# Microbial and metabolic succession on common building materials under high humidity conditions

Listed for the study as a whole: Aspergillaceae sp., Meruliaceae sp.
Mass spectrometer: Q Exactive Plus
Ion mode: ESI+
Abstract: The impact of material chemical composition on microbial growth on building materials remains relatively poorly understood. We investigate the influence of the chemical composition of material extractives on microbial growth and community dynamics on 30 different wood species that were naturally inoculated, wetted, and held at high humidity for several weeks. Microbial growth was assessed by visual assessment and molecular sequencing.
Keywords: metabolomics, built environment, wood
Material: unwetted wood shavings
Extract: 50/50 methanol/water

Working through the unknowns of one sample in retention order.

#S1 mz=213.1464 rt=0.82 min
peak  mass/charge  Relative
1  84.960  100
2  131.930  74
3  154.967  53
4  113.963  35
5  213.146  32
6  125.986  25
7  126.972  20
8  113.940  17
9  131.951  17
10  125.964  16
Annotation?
Reads as inorganic or metal-containing ion. A better scan would help confirm this.

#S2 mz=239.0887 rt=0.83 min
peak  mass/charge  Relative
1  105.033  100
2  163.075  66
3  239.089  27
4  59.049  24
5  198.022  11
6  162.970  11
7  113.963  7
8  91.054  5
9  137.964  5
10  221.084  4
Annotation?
[M+Na]+ of C10H16O5; best candidate, uncertain: Lactone G (AA-DEG), O=C1CCCCC(=O)OCCOCCO1. This ion alone may not settle the call.
Peak formulas, by exact mass: 59.049 C3H7O+ | 91.054 C7H7+ | 105.033 C7H5O+ | 163.075 C10H11O2+ | 239.089 C10H16NaO5+ precursor

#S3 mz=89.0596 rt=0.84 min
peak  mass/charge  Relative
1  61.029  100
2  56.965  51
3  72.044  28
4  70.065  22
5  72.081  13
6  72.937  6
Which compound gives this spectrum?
Losses from the precursor: C2H4 to 61.029. Small ions: 61.029 C2H5O2+.

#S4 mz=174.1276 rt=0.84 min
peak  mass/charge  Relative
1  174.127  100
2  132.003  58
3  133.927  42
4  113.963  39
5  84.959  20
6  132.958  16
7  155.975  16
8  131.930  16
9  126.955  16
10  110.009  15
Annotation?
Best ion formula, uncertain: C12H16N+. This spectrum alone may not be enough to confirm it. Some main peaks are unassigned, so the spectrum may be mixed.

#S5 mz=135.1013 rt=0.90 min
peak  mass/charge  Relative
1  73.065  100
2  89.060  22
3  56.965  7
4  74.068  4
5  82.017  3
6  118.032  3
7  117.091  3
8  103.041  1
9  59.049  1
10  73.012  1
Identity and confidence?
Likely 2-(2-Ethoxyethoxy)ethanol, CCOCCOCCO (C6H14O3, [M+H]+). Likely class: Organooxygen compounds.
Peak formulas, by exact mass: 73.065 C4H9O+ (*CCOCC) | 89.060 C4H9O2+
Chance of each structure for C6H14O3 [M+H]+: 2-(2-Ethoxyethoxy)ethanol, CCOCCOCCO 0.80 | other 0.20

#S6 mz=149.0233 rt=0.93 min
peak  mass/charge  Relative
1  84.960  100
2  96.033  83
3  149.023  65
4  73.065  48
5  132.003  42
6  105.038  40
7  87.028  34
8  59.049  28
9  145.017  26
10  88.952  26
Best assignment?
Best ion formula, uncertain: C8H5O3+. A better scan would help confirm this. Some main peaks are unassigned, so the spectrum may be mixed.

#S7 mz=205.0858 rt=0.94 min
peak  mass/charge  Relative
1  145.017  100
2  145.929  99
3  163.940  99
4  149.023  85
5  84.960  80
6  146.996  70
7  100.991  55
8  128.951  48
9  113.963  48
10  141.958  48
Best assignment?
Best ion formula, uncertain: C12H13O3+. A better scan would help confirm this. Some main peaks are unassigned, so the spectrum may be mixed.

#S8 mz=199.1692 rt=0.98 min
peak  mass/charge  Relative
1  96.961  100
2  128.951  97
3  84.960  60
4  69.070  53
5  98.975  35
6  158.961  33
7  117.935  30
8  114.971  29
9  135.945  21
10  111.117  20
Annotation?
Best ion formula, uncertain: C12H23O2+. Some main peaks are unassigned, so the spectrum may be mixed.

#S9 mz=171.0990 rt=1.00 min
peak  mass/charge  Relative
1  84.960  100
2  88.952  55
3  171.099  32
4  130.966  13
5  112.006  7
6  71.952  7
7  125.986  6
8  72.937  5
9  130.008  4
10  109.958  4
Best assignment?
Best ion formula, uncertain: C7H16NaO3+. This ion alone may not settle the call. Some main peaks are unassigned, so the spectrum may be mixed.

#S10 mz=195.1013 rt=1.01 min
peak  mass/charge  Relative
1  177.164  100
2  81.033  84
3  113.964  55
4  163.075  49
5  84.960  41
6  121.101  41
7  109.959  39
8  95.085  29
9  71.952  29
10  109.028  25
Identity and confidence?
C11H15O3+; most likely C11H14O3 as [M+H]+. No structure assigned. Some main peaks are unassigned, so the spectrum may be mixed.

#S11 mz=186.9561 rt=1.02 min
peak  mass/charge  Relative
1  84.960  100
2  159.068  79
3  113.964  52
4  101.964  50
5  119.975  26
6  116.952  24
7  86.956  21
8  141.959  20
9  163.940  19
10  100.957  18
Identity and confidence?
Reads as inorganic or metal-containing ion. A better scan would help confirm this.

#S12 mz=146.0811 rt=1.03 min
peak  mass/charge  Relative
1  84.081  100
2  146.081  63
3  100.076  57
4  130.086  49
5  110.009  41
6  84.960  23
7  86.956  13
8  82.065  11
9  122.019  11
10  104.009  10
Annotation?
C6H12NO3+; most likely C6H11NO3 as [M+H]+. No structure assigned.
Peak formulas, by exact mass: 82.065 C5H8N+ | 84.081 C5H10N+ | 100.076 C5H10NO+ | 146.081 C6H12NO3+ precursor

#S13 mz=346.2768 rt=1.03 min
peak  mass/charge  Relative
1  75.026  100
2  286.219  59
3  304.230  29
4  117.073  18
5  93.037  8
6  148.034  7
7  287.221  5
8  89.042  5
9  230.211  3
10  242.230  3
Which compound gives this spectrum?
Losses from the precursor: C3H6 to 304.230. Formula candidates: C19H40NO2S+ (74% of fragment height). If right, neutral C19H39NO2S, [M+H]+. If C19H40NO2S+: peaks explained: 304.230 C16H34NO2S+, 286.219 C16H32NOS+, 117.073 C6H13S+, 93.037 C3H9OS+, 89.042 C4H9S+, 75.026 C3H7S+.

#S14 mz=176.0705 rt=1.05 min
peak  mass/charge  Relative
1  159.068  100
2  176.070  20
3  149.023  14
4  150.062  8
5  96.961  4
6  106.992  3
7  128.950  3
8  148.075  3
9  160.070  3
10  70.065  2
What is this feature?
C10H10NO2+; most likely C10H9NO2 as [M+H]+. No structure assigned.
Peak formulas, by exact mass: 159.068 C10H9NO+• | 176.070 C10H10NO2+ precursor
Chance of each structure for C10H9NO2 [M+H]+: 6-Methoxyquinoline N-oxide, COc1ccc2c(ccc[n+]2[O-])c1 0.38 | ONc1cc(O)cc2ccccc12 (in silico) 0.03 | other 0.59

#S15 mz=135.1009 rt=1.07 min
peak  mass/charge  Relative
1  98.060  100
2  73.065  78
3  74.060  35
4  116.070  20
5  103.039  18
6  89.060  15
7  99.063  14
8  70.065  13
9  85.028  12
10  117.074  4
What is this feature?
Losses from the precursor: C2H6O to 89.060. Small ions: 89.060 C4H9O2+, 74.060 C3H8NO+, 73.065 C4H9O+, 70.065 C4H8N+.

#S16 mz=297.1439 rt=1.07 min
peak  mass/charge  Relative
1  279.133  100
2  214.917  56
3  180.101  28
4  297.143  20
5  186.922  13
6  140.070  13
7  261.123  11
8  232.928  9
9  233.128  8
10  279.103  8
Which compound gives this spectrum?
C14H21N2O5+; most likely C14H20N2O5 as [M+H]+. No structure assigned.
Peak formulas, by exact mass: 140.070 C7H10NO2+ | 180.101 C10H14NO2+ | 233.128 C13H17N2O2+ | 261.123 C14H17N2O3+ | 279.133 C14H19N2O4+ | 297.143 C14H21N2O5+ precursor

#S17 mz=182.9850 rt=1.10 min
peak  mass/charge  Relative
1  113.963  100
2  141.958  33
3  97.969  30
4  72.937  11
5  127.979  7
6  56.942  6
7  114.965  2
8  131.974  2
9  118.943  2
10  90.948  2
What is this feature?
Reads as inorganic or metal-containing ion.

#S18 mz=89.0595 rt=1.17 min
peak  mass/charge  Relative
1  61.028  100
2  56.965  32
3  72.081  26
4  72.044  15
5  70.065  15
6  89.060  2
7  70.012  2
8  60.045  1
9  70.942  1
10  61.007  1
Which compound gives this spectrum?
Losses from the precursor: C2H4 to 61.028. Small ions: 61.028 C2H5O2+.

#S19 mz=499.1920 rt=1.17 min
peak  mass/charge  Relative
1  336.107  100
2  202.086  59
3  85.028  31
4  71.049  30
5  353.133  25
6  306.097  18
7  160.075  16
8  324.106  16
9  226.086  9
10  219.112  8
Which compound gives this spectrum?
Losses from the precursor: C6H10O4 to 353.133. Small ions: 85.028 C4H5O2+, 71.049 C4H7O+. Formula candidates: C22H31N2O11+ (94% of fragment height).

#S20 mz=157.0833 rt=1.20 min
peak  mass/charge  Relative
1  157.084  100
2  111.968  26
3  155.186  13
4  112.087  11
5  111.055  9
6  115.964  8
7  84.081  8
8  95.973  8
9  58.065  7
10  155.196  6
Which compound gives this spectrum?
Small ions: 111.055 C5H7N2O+, 84.081 C5H10N+.

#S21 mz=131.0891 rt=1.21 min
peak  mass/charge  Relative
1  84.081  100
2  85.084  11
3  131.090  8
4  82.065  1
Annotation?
C6H12NO2+; most likely C6H11NO2 as [M+H]+. No structure assigned. What was isolated is the M+1 isotope of that ion.

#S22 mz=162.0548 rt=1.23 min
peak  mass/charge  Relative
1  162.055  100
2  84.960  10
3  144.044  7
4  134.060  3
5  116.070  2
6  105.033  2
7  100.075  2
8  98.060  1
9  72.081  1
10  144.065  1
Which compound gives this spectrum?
C9H8NO2+; most likely C9H7NO2 as [M+H]+. No structure assigned.

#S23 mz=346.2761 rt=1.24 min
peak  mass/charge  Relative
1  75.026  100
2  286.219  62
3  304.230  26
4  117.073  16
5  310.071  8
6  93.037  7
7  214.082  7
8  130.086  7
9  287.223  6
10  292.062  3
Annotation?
Losses from the precursor: C3H6 to 304.230. Small ions: 130.086 C6H12NO2+. Formula candidates: C19H40NO2S+ (66% of fragment height).

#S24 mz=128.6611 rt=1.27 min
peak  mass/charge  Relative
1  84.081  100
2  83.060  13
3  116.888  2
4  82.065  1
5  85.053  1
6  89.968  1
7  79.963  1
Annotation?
Not annotated.

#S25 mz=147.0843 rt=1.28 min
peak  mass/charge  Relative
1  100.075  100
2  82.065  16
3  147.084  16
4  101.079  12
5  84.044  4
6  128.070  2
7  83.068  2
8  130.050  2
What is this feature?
C6H12NO3+; most likely C6H11NO3 as [M+H]+. No structure assigned. Likely class: Carboxylic acids and derivatives. What was isolated is the M+1 isotope of that ion.

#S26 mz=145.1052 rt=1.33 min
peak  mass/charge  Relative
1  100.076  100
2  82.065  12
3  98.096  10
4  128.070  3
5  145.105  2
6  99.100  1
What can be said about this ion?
Unknown.

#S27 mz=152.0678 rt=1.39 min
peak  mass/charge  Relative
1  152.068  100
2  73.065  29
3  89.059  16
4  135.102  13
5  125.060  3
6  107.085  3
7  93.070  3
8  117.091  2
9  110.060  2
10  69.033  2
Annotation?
Best ion formula, uncertain: C6H11NNaO2+.
Peak formulas, by exact mass: 69.033 C4H5O+ | 73.065 C4H9O+ | 89.059 C4H9O2+ | 110.060 C6H8NO+ | 152.068 C6H11NNaO2+ precursor

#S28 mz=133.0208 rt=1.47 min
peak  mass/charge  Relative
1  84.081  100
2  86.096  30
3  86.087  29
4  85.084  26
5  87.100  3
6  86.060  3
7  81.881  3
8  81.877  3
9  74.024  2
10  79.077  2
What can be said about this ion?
Not annotated.

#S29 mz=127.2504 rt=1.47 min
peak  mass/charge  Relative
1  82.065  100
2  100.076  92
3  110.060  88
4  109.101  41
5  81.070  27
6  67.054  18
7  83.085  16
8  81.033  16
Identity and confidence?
Unknown.

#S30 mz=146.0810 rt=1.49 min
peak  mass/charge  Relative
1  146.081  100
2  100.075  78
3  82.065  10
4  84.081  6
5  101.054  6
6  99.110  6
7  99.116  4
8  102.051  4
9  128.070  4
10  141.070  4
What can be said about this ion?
C6H12NO3+; most likely C6H11NO3 as [M+H]+. No structure assigned.
Peak formulas, by exact mass: 82.065 C5H8N+ | 84.081 C5H10N+ | 100.075 C5H10NO+ | 128.070 C6H10NO2+ | 146.081 C6H12NO3+ precursor

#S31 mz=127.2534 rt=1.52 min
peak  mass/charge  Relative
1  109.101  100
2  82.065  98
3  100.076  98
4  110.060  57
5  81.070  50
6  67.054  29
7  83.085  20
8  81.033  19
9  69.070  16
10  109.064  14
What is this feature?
No confident match or formula.

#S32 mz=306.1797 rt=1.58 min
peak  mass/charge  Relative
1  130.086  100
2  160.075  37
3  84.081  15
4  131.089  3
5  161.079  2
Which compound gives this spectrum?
Small ions: 130.086 C6H12NO2+, 84.081 C5H10N+. Formula candidates: C16H24N3O3+ (92% of fragment height).

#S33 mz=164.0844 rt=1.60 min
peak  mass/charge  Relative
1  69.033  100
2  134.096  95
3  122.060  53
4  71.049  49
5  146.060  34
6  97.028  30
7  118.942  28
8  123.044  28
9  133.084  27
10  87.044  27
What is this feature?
Small ions: 71.049 C4H7O+.

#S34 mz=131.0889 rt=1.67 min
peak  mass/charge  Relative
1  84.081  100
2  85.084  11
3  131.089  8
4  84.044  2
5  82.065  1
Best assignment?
[M+H]+ of C6H11NO2; best candidate, uncertain: Pipecolic acid, O=C(O)C1CCCCN1. What was isolated is the M+1 isotope of that ion.
